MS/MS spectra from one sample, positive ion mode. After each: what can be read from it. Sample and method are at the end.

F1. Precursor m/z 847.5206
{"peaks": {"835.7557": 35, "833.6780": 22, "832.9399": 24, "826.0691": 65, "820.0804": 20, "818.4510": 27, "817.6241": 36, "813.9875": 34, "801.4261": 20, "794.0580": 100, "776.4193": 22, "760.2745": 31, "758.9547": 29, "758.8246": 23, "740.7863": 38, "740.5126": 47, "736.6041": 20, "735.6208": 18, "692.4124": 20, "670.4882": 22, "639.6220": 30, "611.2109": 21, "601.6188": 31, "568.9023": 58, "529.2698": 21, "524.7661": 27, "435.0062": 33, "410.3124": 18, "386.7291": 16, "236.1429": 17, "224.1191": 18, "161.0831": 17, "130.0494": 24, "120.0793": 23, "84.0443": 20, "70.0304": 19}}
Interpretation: Unknown. The spectrum may be mixed. tR 7.7 min. Energy setting: 15.

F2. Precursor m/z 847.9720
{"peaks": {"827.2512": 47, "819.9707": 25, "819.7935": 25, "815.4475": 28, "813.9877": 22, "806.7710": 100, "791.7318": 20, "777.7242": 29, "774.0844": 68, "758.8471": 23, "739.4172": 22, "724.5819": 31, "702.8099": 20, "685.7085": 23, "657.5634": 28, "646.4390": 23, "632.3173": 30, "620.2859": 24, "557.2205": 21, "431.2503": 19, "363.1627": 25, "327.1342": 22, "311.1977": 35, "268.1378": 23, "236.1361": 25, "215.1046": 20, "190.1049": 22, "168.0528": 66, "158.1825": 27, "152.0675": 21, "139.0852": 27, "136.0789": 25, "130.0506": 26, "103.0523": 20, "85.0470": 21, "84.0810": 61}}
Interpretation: No annotation. The spectrum may be mixed. tR 7.9 min. Energy setting: 15.

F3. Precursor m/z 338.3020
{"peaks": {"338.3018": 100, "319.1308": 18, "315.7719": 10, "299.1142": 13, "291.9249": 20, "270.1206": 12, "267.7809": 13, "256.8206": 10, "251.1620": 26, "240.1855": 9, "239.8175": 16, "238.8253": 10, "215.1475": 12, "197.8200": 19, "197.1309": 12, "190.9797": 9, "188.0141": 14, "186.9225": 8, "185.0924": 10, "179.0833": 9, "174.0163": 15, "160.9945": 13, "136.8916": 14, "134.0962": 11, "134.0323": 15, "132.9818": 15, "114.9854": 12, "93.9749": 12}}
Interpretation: Tentative composition C19H41NNaO2+. This ion alone may not settle the call. Much of the strong signal is not assigned to this ion. tR 7.9 min. Energy setting: 15.

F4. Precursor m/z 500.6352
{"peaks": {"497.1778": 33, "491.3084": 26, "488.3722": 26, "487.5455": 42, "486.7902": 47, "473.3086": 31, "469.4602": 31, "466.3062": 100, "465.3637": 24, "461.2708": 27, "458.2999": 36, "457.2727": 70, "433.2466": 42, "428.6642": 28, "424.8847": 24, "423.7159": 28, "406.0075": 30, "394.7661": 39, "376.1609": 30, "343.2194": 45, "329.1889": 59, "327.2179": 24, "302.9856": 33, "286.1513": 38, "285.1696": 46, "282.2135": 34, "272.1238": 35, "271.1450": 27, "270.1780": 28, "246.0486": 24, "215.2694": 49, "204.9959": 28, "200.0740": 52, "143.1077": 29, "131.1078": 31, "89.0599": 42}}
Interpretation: Reads as multiply charged ion. This ion alone may not settle the call. (p = 0.90) The spectrum may be mixed. tR 8.4 min. Energy setting: 15.

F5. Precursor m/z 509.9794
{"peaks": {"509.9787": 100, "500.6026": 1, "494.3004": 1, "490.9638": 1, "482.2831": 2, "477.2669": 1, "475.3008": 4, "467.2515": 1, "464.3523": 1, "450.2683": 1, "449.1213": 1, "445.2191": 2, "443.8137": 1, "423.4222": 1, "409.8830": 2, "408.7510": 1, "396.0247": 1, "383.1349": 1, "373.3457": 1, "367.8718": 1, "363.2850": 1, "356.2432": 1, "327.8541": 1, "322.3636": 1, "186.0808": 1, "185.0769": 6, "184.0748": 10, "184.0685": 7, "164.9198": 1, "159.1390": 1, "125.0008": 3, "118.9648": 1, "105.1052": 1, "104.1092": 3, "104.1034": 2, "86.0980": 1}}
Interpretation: Reads as multiply charged ion. This ion alone may not settle the call. (p = 0.90) The spectrum may be mixed. tR 8.7 min. Energy setting: 15.

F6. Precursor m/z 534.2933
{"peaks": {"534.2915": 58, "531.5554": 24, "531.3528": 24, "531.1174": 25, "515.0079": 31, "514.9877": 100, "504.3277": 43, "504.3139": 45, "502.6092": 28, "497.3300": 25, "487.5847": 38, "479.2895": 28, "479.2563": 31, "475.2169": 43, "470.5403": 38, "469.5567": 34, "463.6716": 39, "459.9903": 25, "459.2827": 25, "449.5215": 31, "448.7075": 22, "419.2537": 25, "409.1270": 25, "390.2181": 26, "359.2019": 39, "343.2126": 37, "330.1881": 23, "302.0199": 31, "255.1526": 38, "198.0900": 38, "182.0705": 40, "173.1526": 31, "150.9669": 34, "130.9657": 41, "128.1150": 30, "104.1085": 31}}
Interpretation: Ion formula C24H50KNO7P+; adduct and structure open. This ion alone may not settle the call. tR 9.0 min. Energy setting: 15.

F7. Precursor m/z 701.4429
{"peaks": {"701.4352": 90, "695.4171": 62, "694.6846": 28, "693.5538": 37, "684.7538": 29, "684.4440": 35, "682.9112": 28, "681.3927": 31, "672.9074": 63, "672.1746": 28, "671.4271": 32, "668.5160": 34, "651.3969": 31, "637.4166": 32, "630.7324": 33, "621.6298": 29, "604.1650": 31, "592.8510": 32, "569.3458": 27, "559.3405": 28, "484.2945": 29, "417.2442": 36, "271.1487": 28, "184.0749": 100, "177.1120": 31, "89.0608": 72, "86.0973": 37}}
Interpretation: Reads as multiply charged ion. This ion alone may not settle the call. (p = 0.90) The spectrum may be mixed. tR 9.8 min. Energy setting: 15.

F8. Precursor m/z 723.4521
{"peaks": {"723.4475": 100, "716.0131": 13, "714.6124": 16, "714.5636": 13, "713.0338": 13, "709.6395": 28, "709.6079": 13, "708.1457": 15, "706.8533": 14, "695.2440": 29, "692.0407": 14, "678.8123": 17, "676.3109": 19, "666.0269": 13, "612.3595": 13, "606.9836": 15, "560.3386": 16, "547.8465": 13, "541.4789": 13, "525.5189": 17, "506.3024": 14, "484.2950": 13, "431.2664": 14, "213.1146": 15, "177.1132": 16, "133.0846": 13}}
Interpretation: Reads as multiply charged ion. This ion alone may not settle the call. (p = 0.90) The spectrum may be mixed. tR 9.8 min. Energy setting: 15.

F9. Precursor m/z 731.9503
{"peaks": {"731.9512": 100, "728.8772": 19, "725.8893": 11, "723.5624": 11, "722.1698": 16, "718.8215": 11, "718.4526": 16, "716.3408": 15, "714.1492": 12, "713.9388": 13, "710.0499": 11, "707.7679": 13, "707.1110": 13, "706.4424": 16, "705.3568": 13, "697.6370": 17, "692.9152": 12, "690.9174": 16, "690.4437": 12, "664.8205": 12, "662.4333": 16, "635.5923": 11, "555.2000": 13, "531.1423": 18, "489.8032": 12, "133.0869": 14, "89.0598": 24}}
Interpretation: Reads as multiply charged ion. This ion alone may not settle the call. (p = 0.90) The spectrum may be mixed. tR 9.8 min. Energy setting: 15.

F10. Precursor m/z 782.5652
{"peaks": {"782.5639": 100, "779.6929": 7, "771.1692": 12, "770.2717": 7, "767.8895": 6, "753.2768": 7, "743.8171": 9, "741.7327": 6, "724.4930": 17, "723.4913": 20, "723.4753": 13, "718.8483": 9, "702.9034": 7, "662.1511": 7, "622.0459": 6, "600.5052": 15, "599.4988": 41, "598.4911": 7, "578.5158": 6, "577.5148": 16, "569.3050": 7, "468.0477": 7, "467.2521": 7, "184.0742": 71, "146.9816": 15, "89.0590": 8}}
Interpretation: Tentative composition C42H82NNaO8P+. (p = 0.76) The spectrum may be mixed. tR 10.3 min. Energy setting: 15.
Fragment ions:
  146.9816 C2H5NaO4P+
  467.2521 C23H41NaO6P+
  598.4911 C33H70NNaO4P+ (loss of C9H12O4)
  723.4913 C39H73NaO8P+ (loss of C3H9N)
  724.4930 C38H72NNaO8P+ (loss of C4H10)
  782.5639 precursor

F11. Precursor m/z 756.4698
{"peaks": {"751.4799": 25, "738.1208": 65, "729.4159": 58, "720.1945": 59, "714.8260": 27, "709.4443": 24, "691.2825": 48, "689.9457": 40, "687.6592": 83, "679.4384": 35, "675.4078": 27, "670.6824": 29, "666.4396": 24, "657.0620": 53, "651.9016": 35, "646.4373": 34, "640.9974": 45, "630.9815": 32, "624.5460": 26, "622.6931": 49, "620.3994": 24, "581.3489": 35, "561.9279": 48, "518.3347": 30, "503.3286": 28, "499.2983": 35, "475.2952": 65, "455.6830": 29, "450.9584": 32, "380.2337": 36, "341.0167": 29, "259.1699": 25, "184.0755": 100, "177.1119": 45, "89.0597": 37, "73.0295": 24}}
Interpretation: Unassigned. The spectrum may be mixed. tR 12.8 min. Energy setting: 15.

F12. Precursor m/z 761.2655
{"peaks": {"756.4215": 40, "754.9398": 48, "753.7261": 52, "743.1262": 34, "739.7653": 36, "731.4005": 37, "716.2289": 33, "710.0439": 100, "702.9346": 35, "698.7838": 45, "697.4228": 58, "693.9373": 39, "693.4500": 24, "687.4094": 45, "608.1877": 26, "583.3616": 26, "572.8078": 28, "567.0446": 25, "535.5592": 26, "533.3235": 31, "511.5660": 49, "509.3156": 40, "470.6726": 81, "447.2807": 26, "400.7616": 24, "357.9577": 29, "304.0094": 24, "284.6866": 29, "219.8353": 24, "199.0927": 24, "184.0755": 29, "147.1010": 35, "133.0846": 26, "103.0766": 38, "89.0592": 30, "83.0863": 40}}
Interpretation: No confident match or formula. The spectrum may be mixed. tR 12.8 min. Energy setting: 15.

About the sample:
Instrument: Waters SYNAPT G2-S
